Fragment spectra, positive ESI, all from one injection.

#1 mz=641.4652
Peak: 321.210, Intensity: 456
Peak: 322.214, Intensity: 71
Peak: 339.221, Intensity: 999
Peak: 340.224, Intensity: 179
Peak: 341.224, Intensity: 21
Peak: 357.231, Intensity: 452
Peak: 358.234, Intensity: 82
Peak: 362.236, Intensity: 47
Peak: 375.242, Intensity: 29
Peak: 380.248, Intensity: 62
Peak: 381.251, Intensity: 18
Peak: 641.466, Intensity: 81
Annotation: Candidate ion formulas, none certain: C35H66N2O6P+ (score 0.10, explains 100%). Retention 466 s.

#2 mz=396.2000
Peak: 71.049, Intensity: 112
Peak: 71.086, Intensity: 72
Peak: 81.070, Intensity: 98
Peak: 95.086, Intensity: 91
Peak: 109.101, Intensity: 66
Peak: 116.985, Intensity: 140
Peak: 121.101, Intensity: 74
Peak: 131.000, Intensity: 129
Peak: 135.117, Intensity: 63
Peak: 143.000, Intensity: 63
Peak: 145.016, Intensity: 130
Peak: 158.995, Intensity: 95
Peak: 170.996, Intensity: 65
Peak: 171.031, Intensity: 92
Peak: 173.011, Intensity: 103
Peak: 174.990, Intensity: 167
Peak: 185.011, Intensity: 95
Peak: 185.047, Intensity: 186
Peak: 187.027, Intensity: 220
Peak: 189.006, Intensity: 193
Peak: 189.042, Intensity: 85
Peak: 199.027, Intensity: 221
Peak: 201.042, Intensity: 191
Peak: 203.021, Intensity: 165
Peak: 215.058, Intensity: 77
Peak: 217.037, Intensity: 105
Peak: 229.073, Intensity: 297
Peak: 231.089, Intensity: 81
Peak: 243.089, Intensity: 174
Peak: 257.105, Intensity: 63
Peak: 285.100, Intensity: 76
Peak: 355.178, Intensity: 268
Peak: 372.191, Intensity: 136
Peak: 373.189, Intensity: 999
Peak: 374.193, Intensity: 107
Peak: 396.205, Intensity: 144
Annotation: Low-mass fragments fit 135.117 C10H15+, 121.101 C9H13+, 109.101 C8H13+, 95.086 C7H11+, 81.070 C6H9+, 71.086 C5H11+, 71.049 C4H7O+. Retention 472 s.

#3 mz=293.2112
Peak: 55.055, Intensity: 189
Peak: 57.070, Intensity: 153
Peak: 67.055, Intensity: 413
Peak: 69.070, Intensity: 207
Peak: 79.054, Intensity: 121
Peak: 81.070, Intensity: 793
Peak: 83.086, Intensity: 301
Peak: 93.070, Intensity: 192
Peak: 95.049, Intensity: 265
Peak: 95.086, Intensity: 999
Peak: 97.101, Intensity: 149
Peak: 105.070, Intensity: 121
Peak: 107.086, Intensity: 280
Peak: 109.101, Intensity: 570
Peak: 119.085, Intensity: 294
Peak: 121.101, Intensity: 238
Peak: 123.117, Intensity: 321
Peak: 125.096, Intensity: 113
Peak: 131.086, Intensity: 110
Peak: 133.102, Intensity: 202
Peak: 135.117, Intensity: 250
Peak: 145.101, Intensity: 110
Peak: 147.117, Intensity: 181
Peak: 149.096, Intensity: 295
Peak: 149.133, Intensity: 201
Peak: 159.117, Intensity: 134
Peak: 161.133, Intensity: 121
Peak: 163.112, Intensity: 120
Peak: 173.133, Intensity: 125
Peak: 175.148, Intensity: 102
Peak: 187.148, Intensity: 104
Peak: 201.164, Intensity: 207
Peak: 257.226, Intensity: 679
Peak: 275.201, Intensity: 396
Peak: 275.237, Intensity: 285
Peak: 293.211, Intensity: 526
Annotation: Losses from the precursor: H2O to 275.201. Composition C18H29O3+; not identified further. This scan alone may not settle the call. Estimated probability 0.98. Retention 473 s.

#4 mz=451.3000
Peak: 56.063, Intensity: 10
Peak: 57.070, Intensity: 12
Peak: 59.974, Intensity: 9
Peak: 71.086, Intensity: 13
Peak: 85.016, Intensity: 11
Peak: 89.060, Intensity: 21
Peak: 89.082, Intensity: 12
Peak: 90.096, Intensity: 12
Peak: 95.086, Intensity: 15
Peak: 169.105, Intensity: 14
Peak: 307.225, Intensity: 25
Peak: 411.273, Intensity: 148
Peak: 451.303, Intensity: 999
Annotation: Low-mass fragments fit 95.086 C7H11+, 89.060 C4H9O2+, 71.086 C5H11+, 57.070 C4H9+. Retention 474 s.

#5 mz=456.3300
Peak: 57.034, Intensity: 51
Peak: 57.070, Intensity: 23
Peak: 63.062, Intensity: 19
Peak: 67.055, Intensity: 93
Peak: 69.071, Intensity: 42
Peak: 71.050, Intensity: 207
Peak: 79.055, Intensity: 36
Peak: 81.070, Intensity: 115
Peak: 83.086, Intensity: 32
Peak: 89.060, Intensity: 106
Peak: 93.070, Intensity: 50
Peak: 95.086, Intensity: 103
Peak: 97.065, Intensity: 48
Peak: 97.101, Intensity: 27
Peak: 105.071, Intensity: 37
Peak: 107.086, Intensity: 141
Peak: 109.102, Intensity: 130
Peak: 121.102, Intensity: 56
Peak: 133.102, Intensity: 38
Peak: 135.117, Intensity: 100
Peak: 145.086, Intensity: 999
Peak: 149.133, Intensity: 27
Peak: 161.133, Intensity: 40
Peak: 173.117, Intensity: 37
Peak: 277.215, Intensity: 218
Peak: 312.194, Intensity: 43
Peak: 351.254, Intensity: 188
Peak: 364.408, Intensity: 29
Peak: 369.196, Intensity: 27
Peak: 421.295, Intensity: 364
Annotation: Losses from the precursor: H2O + NH3 to 421.295. Low-mass fragments fit 145.086 C7H13O3+, 135.117 C10H15+, 109.102 C8H13+, 107.086 C8H11+, 95.086 C7H11+, 89.060 C4H9O2+, 81.070 C6H9+, 71.050 C4H7O+. Candidate ion formulas, none certain: C25H46NO6+ (score 0.37, explains 100%). Retention 478 s.

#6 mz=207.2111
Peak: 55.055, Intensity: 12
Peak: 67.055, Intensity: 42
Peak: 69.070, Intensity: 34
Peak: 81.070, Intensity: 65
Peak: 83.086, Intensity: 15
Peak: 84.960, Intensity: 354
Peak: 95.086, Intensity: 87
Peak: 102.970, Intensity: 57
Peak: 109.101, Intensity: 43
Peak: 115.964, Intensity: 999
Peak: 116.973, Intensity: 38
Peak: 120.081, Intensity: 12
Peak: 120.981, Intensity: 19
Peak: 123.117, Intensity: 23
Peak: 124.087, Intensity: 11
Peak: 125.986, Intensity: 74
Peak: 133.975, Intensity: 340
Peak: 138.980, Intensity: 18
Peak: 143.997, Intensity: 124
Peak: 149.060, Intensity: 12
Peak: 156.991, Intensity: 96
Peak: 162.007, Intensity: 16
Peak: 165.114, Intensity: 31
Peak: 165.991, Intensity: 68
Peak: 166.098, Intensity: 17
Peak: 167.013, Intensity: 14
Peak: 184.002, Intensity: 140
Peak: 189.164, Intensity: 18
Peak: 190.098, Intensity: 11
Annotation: Tentative composition C15H27+. This ion alone may not settle the call. Some main peaks are unassigned, so the spectrum may be mixed. Retention 480 s.

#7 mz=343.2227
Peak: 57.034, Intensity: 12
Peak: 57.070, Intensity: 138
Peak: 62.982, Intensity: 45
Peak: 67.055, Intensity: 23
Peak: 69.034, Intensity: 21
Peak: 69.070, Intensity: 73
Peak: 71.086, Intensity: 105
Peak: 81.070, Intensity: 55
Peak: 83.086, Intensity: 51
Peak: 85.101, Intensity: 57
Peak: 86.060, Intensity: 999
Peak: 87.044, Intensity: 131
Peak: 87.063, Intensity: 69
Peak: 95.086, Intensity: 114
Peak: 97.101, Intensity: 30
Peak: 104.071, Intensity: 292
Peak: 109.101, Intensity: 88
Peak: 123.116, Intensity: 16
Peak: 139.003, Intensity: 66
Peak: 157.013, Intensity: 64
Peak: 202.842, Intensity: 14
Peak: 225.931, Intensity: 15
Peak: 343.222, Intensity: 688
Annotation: Low-mass fragments fit 109.101 C8H13+, 104.071 C4H10NO2+, 95.086 C7H11+, 87.044 C4H7O2+, 86.060 C4H8NO+, 71.086 C5H11+, 69.070 C5H9+, 57.070 C4H9+. Candidate ion formulas, none certain: C17H31N2O5+ (score 0.56, explains 90%). Retention 481 s.

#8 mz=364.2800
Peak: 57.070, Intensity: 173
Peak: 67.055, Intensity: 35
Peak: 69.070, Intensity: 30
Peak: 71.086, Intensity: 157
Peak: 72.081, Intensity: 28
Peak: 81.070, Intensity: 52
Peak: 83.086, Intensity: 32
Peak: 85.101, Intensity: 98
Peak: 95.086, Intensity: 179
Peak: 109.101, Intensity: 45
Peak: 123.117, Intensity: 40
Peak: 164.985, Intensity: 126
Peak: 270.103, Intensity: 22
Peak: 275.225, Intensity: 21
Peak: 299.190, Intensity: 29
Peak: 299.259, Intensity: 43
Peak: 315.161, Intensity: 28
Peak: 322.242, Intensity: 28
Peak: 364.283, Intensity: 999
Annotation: Low-mass fragments fit 123.117 C9H15+, 109.101 C8H13+, 95.086 C7H11+, 85.101 C6H13+, 81.070 C6H9+, 71.086 C5H11+, 67.055 C5H7+, 57.070 C4H9+. Candidate ion formulas, none certain: C17H38N3O5+ (score 0.34, explains 68%). Retention 482 s.

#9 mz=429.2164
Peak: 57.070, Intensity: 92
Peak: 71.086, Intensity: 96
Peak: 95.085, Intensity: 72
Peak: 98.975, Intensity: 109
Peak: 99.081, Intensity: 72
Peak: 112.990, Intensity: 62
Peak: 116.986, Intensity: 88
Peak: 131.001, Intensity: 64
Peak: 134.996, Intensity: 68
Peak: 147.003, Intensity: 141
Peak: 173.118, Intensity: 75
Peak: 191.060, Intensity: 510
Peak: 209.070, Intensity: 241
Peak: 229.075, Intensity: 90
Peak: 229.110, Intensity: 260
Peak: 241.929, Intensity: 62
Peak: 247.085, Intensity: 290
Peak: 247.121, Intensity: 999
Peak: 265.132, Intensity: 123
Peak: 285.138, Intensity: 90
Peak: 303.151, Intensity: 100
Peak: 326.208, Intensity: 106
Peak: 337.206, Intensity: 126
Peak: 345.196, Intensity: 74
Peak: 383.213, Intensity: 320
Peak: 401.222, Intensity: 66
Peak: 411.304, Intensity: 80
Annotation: Low-mass fragments fit 173.118 C9H17O3+, 99.081 C6H11O+, 95.085 C7H11+, 71.086 C5H11+, 57.070 C4H9+. Candidate ion formulas, none certain: C19H33N4O5S+ (score 0.32, explains 85%). Retention 490 s.

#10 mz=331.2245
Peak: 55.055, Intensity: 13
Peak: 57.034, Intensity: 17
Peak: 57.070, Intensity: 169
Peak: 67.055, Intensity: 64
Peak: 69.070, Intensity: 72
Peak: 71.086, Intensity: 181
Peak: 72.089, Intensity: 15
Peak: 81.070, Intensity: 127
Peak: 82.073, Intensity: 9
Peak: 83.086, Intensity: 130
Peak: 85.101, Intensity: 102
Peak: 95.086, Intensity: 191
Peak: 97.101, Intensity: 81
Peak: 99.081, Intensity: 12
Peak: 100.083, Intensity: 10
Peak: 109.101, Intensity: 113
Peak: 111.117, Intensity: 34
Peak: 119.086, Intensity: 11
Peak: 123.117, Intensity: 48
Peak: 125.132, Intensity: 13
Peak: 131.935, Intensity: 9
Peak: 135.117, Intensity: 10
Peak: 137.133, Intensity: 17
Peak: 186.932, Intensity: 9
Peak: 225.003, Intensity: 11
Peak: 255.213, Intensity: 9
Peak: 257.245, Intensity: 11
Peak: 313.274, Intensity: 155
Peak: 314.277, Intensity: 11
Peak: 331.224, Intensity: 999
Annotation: Tentative composition C19H32NaO3+. Estimated probability 0.64. Retention 491 s.

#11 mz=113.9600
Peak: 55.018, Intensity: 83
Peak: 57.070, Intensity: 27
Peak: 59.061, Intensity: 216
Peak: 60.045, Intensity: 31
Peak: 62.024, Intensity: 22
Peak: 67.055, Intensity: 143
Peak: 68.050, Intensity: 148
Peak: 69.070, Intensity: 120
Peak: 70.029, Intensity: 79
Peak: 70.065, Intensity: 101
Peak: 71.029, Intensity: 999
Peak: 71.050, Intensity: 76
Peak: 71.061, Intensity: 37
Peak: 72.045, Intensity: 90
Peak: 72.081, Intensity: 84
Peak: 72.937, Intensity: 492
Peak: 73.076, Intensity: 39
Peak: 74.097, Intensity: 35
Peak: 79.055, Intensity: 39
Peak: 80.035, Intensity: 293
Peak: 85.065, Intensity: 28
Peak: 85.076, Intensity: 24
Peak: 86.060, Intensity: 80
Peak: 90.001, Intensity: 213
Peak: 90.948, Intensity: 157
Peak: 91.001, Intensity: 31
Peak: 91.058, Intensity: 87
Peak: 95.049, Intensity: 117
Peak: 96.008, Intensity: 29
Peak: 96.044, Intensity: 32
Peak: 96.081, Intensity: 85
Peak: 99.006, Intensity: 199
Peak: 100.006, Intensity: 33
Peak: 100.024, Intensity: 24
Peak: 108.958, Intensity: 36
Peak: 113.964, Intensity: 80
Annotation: Not annotated. Retention 492 s.

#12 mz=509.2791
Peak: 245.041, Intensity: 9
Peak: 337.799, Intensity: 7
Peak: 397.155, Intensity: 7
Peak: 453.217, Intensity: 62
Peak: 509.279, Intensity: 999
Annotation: Losses from the precursor: C4H8 to 453.217. Tentatively CC(C)(C)c1cc2c(c(C(C)(C)C)c1)OP(=O)(O)Oc1c(cc(C(C)(C)C)cc1C(C)(C)C)C2 (C29H43O4P, [M+Na]+). This ion alone may not settle the call. Estimated probability 0.57. Retention 495 s.

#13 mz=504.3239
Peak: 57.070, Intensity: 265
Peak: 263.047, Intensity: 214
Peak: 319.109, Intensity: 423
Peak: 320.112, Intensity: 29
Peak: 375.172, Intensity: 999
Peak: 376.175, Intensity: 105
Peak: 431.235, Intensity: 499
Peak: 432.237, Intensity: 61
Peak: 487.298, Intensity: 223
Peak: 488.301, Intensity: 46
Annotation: Losses from the precursor: NH3 to 487.298. Tentatively CC(C)(C)c1cc2c(c(C(C)(C)C)c1)OP(=O)(O)Oc1c(cc(C(C)(C)C)cc1C(C)(C)C)C2 (C29H43O4P, [M+NH4]+). Estimated probability 0.62. Retention 495 s.
Chance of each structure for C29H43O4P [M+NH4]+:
0.62 CC(C)(C)c1cc2c(c(C(C)(C)C)c1)OP(=O)(O)Oc1c(cc(C(C)(C)C)cc1C(C)(C)C)C2
0.38 none of these

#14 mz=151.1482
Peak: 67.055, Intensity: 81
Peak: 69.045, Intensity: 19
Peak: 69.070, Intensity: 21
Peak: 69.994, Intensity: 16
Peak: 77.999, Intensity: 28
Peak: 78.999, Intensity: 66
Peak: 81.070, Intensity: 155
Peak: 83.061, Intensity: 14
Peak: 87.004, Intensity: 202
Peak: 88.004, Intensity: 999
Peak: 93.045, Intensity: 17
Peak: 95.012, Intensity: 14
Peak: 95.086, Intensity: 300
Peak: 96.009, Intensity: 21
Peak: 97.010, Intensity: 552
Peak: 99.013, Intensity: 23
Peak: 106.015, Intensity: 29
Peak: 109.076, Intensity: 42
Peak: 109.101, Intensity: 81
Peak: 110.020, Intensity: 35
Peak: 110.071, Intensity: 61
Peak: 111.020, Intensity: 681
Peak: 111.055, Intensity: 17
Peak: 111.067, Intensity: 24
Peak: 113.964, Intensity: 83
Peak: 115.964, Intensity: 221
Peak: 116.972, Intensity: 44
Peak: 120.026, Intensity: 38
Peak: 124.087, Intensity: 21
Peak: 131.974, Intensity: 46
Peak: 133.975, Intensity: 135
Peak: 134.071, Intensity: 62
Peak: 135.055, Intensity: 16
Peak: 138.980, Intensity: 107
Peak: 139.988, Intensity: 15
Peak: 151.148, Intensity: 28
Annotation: Losses from the precursor: C4H8 to 95.086. Tentative composition C11H19+. This spectrum alone may not be enough to confirm it. Some main peaks are unassigned, so the spectrum may be mixed. Retention 501 s.

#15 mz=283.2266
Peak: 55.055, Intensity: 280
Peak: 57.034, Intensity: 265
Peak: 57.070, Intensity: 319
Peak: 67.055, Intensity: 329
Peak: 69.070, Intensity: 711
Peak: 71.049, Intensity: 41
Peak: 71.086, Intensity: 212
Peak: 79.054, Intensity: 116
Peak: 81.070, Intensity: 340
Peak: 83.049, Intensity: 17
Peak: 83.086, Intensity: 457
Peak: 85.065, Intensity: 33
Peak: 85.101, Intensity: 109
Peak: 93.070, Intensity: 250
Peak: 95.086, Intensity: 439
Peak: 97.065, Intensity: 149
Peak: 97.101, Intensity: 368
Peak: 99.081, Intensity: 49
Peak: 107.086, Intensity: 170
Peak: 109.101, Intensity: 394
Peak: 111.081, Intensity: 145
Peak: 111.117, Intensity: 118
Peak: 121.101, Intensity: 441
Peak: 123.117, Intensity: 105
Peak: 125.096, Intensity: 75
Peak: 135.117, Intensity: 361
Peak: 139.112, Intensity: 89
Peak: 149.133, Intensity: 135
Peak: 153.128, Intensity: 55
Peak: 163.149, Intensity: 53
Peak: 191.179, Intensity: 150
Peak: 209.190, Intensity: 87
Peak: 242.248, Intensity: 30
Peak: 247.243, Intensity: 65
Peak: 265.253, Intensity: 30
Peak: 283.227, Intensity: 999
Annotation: Ion C17H31O3+, likely [M+H-H2O]+ of C17H32O4; structure open. Class: Glycerolipids. Estimated probability 0.81. Retention 503 s.

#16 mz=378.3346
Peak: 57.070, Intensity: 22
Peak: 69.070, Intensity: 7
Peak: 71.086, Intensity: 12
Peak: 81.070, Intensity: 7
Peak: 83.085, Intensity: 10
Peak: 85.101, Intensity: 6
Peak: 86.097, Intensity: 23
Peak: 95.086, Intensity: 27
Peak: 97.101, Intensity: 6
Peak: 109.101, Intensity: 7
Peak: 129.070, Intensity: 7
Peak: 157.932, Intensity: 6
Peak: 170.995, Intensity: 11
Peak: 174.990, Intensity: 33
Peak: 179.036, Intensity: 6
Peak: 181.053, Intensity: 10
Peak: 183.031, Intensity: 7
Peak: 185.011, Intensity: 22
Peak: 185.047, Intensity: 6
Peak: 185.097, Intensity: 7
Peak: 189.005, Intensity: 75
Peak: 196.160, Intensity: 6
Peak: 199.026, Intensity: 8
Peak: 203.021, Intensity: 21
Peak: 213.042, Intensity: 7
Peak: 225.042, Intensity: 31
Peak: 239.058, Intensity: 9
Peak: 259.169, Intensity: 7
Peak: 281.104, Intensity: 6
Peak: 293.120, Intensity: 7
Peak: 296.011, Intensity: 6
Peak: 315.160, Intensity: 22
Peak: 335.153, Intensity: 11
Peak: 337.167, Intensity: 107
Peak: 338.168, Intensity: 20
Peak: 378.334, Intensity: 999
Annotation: Low-mass fragments fit 129.070 C10H9+, 109.101 C8H13+, 95.086 C7H11+, 86.097 C5H12N+, 83.085 C6H11+, 71.086 C5H11+, 69.070 C5H9+, 57.070 C4H9+. Possible markers: 86.097 (leucine or isoleucine immonium). Retention 505 s.

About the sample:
Source given for the study: food fermentation metagenome
Mass spectrometer: Q Exactive
Preparation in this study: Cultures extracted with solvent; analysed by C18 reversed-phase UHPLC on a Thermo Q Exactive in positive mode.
Method: C18 RP-UHPLC positive, Q Exactive
Title: cheese cultures - Jan 2018
Tags: cheese, bacteria, fungi, untargeted
